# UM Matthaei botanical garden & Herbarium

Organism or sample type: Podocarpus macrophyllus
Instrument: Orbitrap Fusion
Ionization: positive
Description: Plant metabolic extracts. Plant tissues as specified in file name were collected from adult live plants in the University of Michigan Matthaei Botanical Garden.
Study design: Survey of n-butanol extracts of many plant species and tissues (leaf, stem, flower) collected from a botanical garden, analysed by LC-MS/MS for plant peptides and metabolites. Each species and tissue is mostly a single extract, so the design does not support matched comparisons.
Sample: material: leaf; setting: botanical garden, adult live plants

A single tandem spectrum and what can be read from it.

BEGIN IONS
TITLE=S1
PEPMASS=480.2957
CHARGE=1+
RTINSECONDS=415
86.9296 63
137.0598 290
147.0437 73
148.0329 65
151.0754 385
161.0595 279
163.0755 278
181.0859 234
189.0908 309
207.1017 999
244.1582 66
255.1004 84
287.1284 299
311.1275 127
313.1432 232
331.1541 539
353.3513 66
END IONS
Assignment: Likely formula C26H38O7 ([M+NH4]+, ion C26H42NO7+). (p = 0.87).
Peaks: 207.1017 = C12H15O3+ | 189.0908 = C12H13O2+ | 181.0859 = C10H13O3+ | 163.0755 = C10H11O2+ | 161.0595 = C10H9O2+ | 151.0754 = C9H11O2+ | 147.0437 = C9H7O2+ | 137.0598 = C8H9O2+
